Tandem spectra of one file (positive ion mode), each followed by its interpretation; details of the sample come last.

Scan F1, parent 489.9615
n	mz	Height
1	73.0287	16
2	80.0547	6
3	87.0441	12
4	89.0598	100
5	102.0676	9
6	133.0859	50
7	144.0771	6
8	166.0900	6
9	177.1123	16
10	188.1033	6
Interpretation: Low-mass fragments fit 144.0771 C5H10N3O2+, 133.0859 C6H13O3+, 89.0598 C4H9O2+, 87.0441 C4H7O2+, 73.0287 C3H5O2+. No formula scored well. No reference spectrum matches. It comes off at 3.9 min.

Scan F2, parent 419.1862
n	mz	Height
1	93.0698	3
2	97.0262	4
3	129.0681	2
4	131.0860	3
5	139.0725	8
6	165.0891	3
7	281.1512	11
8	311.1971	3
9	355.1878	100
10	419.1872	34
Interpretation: Formula candidates: C21H32NaO5S+, score 0.12. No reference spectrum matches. It comes off at 5.1 min.

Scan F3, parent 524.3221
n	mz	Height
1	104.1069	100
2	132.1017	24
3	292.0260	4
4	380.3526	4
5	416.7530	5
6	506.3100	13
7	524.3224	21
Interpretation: Ion formula probably C28H46NO8+. It comes off at 4.7 min.
Assigned peaks: 104.1069 C5H14NO+ | 132.1017 C6H14NO2+ | 506.3100 C28H44NO7+ (H2O lost) | 524.3224 C28H46NO8+ (precursor)

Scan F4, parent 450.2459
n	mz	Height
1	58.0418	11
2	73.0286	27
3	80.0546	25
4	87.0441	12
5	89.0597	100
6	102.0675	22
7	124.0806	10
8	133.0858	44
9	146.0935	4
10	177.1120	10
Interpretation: Low-mass fragments fit 133.0858 C6H13O3+, 89.0597 C4H9O2+, 87.0441 C4H7O2+, 73.0286 C3H5O2+. Formula candidates: C22H37NNaO7+, score 0.41. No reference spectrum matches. It comes off at 3.5 min.

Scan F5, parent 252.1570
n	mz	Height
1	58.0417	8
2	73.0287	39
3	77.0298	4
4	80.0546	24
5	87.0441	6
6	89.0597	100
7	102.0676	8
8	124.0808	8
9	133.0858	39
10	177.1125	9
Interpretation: Low-mass fragments fit 133.0858 C6H13O3+, 89.0597 C4H9O2+, 87.0441 C4H7O2+, 73.0287 C3H5O2+. Formula candidates: C12H23NNaO3+, score 0.11. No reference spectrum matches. It comes off at 3.0 min.

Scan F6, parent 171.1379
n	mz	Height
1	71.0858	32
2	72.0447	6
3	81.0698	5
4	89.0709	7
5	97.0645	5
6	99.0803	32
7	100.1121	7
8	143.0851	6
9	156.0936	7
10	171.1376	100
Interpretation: C10H19O2+; most likely C10H18O2 as [M+H]+. No structure assigned. It comes off at 7.1 min.
Assigned peaks: 71.0858 C5H11+ (C5H8O2 lost) | 81.0698 C6H9+ (C4H10O2 lost) | 97.0645 C6H9O+ (C4H10O lost) | 99.0803 C6H11O+ (C4H8O lost) | 171.1376 C10H19O2+ (precursor)

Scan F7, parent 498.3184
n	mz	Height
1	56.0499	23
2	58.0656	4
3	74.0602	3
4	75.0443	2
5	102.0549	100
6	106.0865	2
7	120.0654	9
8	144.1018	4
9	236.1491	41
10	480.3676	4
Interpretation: Ion formula probably C23H49NO8P+. It comes off at 6.3 min.
Possible structures for C23H48NO8P [M+H]+ (probability): CCCCCCCCCCCCCCCCOCC(O)COP(=O)(O)OC(C)C(N)C(=O)O (0.10) | not listed (0.90)
Assigned peaks: 56.0499 C3H6N+ | 102.0549 C4H8NO2+ | 120.0654 C4H10NO3+ | 236.1491 C10H22NO5+

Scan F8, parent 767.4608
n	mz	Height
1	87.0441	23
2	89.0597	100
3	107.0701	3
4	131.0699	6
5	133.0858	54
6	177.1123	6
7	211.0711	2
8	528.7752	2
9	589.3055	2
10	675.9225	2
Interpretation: [M+H]+ of C34H70O18, probably HO-PEG17-OH, OCCOCCOCCOCCOCCOCCOCCOCCOCCOCCOCCOCCOCCOCCOCCOCCOCCO. It comes off at 3.4 min.
Possible structures for C34H70O18 [M+H]+ (probability): HO-PEG17-OH, OCCOCCOCCOCCOCCOCCOCCOCCOCCOCCOCCOCCOCCOCCOCCOCCOCCO (0.80) | not listed (0.20)
Assigned peaks: 87.0441 C4H7O2+ | 89.0597 C4H9O2+ (piece *CCOCCO) | 131.0699 C6H11O3+ | 133.0858 C6H13O3+ (piece *CCOCCOCCO) | 177.1123 C8H17O4+ (piece *CCOCCOCCOCCO)

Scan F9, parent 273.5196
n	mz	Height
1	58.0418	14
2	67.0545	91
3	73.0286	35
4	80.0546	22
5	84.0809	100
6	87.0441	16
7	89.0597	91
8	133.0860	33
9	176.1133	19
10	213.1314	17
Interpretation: Low-mass fragments fit 73.0286 C3H5O2+, 67.0545 C5H7+. No formula scored well. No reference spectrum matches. It comes off at 3.8 min.

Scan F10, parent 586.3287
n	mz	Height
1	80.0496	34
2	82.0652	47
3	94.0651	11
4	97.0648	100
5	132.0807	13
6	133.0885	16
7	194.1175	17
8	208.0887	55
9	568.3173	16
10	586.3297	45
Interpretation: Mass differences fit H2O to 568.3173. Formula candidates: C33H49NO6P+, score 0.86; C34H49ClNO5+, score 0.10. Assuming C33H49NO6P+: main product ions: 568.3173 C33H47NO5P+, 194.1175 C11H16NO2+, 132.0807 C9H10N+, 97.0648 C6H9O+, 94.0651 C6H8N+, 82.0652 C5H8N+, 80.0496 C5H6N+. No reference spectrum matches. It comes off at 7.4 min.

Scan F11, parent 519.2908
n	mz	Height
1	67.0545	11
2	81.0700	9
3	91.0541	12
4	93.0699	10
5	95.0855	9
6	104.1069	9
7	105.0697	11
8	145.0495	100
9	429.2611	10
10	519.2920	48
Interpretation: Low-mass fragments fit 145.0495 C6H9O4+, 105.0697 C8H9+, 104.1069 C5H14NO+, 95.0855 C7H11+, 93.0699 C7H9+, 91.0541 C7H7+, 81.0700 C6H9+, 67.0545 C5H7+. No formula scored well. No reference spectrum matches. It comes off at 6.3 min.

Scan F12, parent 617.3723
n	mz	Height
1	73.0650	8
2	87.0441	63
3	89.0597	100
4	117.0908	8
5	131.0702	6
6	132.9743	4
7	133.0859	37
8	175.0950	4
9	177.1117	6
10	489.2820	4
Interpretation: Low-mass fragments fit 133.0859 C6H13O3+, 131.0702 C6H11O3+, 117.0908 C6H13O2+, 89.0597 C4H9O2+, 87.0441 C4H7O2+, 73.0650 C4H9O+. No formula scored well. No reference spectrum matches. It comes off at 3.4 min.

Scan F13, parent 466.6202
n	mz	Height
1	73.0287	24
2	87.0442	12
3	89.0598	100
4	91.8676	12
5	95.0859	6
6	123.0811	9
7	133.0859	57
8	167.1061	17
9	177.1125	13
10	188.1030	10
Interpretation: Low-mass fragments fit 133.0859 C6H13O3+, 95.0859 C7H11+, 89.0598 C4H9O2+, 87.0442 C4H7O2+, 73.0287 C3H5O2+. No formula scored well. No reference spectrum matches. It comes off at 3.9 min.

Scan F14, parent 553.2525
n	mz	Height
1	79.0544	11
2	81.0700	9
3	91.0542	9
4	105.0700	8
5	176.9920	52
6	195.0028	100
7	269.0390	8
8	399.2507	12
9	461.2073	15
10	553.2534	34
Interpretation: Probably LPG 20:5, C26H43O9P, as [M+Na]+. It comes off at 5.8 min.
Assigned peaks: 79.0544 C6H7+ | 81.0700 C6H9+ | 91.0542 C7H7+ | 105.0700 C8H9+ | 176.9920 C3H7NaO5P+ | 195.0028 C3H9NaO6P+ | 553.2534 C26H43NaO9P+ (precursor)

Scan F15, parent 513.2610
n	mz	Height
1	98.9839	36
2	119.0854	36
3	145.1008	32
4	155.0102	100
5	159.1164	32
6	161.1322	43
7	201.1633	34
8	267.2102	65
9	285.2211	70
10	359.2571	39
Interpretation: Ion formula probably C26H42O8P+. It comes off at 5.8 min.
Assigned peaks: 98.9839 H4O4P+ | 119.0854 C9H11+ | 145.1008 C11H13+ | 155.0102 C3H8O5P+ | 159.1164 C12H15+ | 161.1322 C12H17+ | 201.1633 C15H21+ | 267.2102 C20H27+ | 285.2211 C20H29O+ | 359.2571 C23H35O3+ (C3H7O5P lost)

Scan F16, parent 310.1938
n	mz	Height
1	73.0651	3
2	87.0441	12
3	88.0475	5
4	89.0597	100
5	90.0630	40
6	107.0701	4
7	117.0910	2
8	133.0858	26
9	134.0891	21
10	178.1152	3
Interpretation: Low-mass fragments fit 89.0597 C4H9O2+, 87.0441 C4H7O2+. No formula scored well. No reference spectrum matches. It comes off at 2.9 min.

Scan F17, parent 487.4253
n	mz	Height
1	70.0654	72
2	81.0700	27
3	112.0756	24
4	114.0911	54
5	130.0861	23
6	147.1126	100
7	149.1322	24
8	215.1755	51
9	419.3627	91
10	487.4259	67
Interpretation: Ion formula probably C31H55N2O2+. It comes off at 6.7 min.
Assigned peaks: 70.0654 C4H8N+ | 81.0700 C6H9+ | 112.0756 C6H10NO+ | 114.0911 C6H12NO+ | 130.0861 C6H12NO2+ | 147.1126 C6H15N2O2+ | 149.1322 C11H17+ | 215.1755 C11H23N2O2+ | 419.3627 C26H47N2O2+ (C5H8 lost) | 487.4259 C31H55N2O2+ (precursor)

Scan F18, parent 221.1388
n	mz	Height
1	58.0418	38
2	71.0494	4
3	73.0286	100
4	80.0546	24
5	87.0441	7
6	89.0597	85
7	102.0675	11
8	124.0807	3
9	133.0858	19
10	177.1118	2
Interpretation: [M+H]+ of C10H20O5; best candidate, uncertain: 15-Crown-5, C1COCCOCCOCCOCCO1. Class: Organooxygen compounds. It comes off at 3.0 min.
Possible structures (probability): 15-Crown-5, C1COCCOCCOCCOCCO1 as [M+H]+ (0.67) | pentaethylene glycol, OCCOCCOCCOCCOCCO as [M+H-H2O]+ (0.04) | not listed (0.29)
Assigned peaks: 71.0494 C4H7O+ (C6H14O4 lost) | 73.0286 C3H5O2+ (C7H16O3 lost) | 87.0441 C4H7O2+ (C6H14O3 lost) | 89.0597 C4H9O2+ (C6H12O3 lost) | 133.0858 C6H13O3+ (C4H8O2 lost)

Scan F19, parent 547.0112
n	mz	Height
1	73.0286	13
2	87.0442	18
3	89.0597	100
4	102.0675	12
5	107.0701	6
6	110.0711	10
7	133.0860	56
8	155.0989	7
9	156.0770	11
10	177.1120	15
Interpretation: Low-mass fragments fit 156.0770 C6H10N3O2+, 133.0860 C6H13O3+, 110.0711 C5H8N3+, 107.0701 C4H11O3+, 89.0597 C4H9O2+, 87.0442 C4H7O2+, 73.0286 C3H5O2+. No formula scored well. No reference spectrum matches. It comes off at 4.0 min.

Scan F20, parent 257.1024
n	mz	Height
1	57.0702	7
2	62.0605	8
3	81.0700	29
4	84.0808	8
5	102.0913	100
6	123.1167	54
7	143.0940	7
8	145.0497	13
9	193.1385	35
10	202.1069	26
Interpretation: Mass differences fit C6H8O6 to 81.0700. Low-mass fragments fit 145.0497 C6H9O4+, 123.1167 C9H15+, 102.0913 C5H12NO+, 84.0808 C5H10N+, 81.0700 C6H9+, 62.0605 C2H8NO+, 57.0702 C4H9+. No formula scored well. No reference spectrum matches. It comes off at 2.8 min.

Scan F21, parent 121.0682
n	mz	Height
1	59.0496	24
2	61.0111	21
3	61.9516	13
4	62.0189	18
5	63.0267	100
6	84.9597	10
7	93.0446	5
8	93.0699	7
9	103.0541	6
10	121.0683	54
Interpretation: C5H13OS+; most likely C5H13OS as [M]+. No structure assigned. It comes off at 0.3 min.
Possible structures for C5H13OS [M]+ (probability): 2-hydroxypropyl(dimethyl)sulfanium, CC(O)C[S+](C)C (0.15) | CCC(O)[S+](C)C (in silico) (0.06) | CC(CO)[S+](C)C (in silico) (0.06) | 3-hydroxypropyl(dimethyl)sulfanium, C[S+](C)CCCO (0.03) | not listed (0.70)
Assigned peaks: 59.0496 C3H7O+ (C2H6S lost) | 61.0111 C2H5S+ (C3H8O lost) | 63.0267 C2H7S+ (C3H6O lost) | 121.0683 C5H13OS+ (precursor)

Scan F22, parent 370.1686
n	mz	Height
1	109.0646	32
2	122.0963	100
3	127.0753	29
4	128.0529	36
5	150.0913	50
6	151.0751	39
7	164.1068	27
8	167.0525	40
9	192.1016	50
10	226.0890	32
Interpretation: C18H28NO5S+; most likely C18H27NO5S as [M+H]+. No structure assigned. It comes off at 4.7 min.
Assigned peaks: 109.0646 C7H9O+ | 122.0963 C8H12N+ | 127.0753 C7H11O2+ | 128.0529 C6H10NS+ | 150.0913 C9H12NO+ | 151.0751 C9H11O2+ | 164.1068 C10H14NO+ | 167.0525 C9H11OS+ | 192.1016 C11H14NO2+ (C7H14O3S lost) | 226.0890 C11H16NO2S+ (C7H12O3 lost)

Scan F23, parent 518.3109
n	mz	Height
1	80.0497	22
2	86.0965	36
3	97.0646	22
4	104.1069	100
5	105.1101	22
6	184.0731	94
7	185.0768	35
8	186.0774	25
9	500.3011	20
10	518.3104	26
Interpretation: Mass differences fit H2O to 500.3011. Low-mass fragments fit 104.1069 C5H14NO+, 97.0646 C6H9O+, 86.0965 C5H12N+, 80.0497 C5H6N+. No formula scored well. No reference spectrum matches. It comes off at 5.5 min.

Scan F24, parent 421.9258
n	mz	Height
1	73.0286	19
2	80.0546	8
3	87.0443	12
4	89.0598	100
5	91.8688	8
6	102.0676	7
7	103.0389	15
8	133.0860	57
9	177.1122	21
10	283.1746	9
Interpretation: Low-mass fragments fit 133.0860 C6H13O3+, 103.0389 C4H7O3+, 89.0598 C4H9O2+, 87.0443 C4H7O2+, 73.0286 C3H5O2+. No formula scored well. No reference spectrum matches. It comes off at 3.8 min.

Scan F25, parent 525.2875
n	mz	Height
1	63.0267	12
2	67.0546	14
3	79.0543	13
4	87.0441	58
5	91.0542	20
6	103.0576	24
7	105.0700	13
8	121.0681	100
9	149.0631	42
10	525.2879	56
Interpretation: Ion formula probably C22H46NaO12+. Another ion of the same compound would help confirm this. It comes off at 5.7 min.

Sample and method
Source given for the study: environmental samples
Instrument: Q Exactive
Method: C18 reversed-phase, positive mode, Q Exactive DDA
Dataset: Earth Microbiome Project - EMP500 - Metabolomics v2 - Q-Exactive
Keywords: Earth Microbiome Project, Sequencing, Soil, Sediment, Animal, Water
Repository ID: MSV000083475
